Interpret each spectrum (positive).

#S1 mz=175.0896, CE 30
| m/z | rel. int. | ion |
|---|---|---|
| 88.0221 | 100 | C3H6NS+ loss of C4H9NO |
| 130.0325 | 89 | C5H8NOS+ loss of C2H7N |
| 175.0894 | 12 | C7H15N2OS+ (precursor) |
Likely formula C7H14N2OS ([M+H]+, ion C7H15N2OS+). RT = 1648 s.
Chance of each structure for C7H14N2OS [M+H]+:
0.36 N,N-dimethylmorpholine-4-carbothioamide, CN(C)C(=S)N1CCOCC1
0.64 something else

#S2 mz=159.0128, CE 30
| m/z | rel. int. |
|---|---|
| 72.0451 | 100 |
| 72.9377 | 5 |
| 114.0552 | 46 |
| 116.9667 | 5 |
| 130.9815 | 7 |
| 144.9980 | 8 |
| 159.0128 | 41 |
Reads as inorganic or metal-containing ion. This scan alone may not settle the call. RT = 1648 s

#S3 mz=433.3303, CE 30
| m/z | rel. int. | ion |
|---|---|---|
| 57.0709 | 44 | C4H9+ |
| 63.0149 | 4 |  |
| 71.0863 | 100 | C5H11+ |
| 85.1018 | 71 | C6H13+ |
| 149.0231 | 71 | C8H5O3+ |
| 167.0350 | 6 | C8H7O4+ |
| 195.7932 | 4 |  |
| 421.9254 | 4 |  |
Likely formula C27H44O4 ([M+H]+, ion C27H45O4+). RT = 1650 s.
Chance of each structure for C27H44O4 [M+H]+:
0.14 CC(C)CCCCCCCOC(=O)c1ccccc1C(=O)OCCCCCCC(C)C
0.09 2-O-decyl 1-O-nonyl benzene-1,2-dicarboxylate, CCCCCCCCCCOC(=O)c1ccccc1C(=O)OCCCCCCCCC
0.77 something else

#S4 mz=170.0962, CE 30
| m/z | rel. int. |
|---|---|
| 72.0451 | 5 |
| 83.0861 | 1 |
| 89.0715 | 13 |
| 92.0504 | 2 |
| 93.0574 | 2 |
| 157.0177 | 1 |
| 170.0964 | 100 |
Ion formula C12H12N+; adduct and structure open. RT = 1650 s

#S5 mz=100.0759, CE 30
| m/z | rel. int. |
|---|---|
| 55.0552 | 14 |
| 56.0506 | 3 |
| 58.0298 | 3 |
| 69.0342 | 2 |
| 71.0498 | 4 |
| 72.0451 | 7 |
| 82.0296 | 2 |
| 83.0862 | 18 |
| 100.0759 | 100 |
Mass differences fit C2H4 to 72.0451, CH5N to 69.0342, C3H6 to 58.0298, CH3NO to 55.0552. Fragments with one fitting formula: 72.0451 C3H6NO+, 71.0498 C4H7O+, 69.0342 C4H5O+. RT = 1650 s

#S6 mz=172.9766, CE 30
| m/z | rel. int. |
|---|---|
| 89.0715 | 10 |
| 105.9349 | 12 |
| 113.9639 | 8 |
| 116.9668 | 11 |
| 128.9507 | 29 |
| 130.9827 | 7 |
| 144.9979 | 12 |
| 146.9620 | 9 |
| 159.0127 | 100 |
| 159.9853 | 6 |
Reads as inorganic or metal-containing ion. RT = 1650 s

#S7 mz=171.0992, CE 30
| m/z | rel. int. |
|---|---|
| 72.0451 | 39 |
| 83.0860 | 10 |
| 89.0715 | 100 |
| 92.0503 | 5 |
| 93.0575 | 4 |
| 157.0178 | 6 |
Ion formula C12H12N+; adduct and structure open. What was isolated is the M+1 isotope of that ion. RT = 1651 s

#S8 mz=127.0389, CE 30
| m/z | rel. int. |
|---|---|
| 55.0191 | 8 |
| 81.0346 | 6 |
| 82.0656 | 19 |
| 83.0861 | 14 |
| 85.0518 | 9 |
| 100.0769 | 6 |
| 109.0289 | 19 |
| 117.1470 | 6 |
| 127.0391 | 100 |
Ion formula C6H7O3+; adduct and structure open. RT = 1651 s

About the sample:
Organism: Homo sapiens
Mass spectrometer: Agilent 6545 QTOF
Material: breast cancer cells
Extract: 80% methanol
Strain: MDA-MB-231
Genotype: control (empty vector)
Sample: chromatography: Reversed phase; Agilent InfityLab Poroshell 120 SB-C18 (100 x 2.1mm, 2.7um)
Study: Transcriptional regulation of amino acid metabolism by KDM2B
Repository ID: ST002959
